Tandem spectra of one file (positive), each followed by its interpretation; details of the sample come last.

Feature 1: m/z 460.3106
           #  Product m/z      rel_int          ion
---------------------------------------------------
           1     207.0657            5
           2     195.9182            5
           3     179.0208            5
           4     177.1119            9   C8H17O4+
           5     133.0855           64   C6H13O3+
           6     122.0708            5
           7     111.0283            5    C2H7O5+
           8     107.0699           11   C4H11O3+
           9     103.0386           61    C4H7O3+
          10      95.1006            5
          11      90.0628           10
          12      89.0593          100    C4H9O2+
          13      87.0438           12    C4H7O2+
          14      80.0179            5
Assignment: Best ion formula, uncertain: C20H46NO10+. tR 350 s.

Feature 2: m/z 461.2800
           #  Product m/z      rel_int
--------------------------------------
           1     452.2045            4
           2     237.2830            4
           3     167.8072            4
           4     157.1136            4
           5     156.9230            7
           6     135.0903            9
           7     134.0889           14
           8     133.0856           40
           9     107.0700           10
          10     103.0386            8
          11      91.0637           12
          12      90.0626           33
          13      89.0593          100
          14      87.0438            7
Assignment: Fragments with one fitting formula: 133.0856 C6H13O3+, 107.0700 C4H11O3+, 103.0386 C4H7O3+, 89.0593 C4H9O2+, 87.0438 C4H7O2+. tR 356 s.

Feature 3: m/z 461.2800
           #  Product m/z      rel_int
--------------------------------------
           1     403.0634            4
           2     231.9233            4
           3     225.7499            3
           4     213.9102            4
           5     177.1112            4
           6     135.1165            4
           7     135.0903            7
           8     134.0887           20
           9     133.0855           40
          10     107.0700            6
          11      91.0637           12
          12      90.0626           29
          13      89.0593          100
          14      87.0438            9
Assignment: Fragments with one fitting formula: 133.0855 C6H13O3+, 107.0700 C4H11O3+, 89.0593 C4H9O2+, 87.0438 C4H7O2+. tR 358 s.

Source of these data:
Source given for the study: environmental samples
Acquired on: Q Exactive
Preparation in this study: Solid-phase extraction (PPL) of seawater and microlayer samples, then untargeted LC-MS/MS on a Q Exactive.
Material: sea surface microlayer
Setting: seaspray mesocosm
Extract: solid-phase extraction (PPL)
Project: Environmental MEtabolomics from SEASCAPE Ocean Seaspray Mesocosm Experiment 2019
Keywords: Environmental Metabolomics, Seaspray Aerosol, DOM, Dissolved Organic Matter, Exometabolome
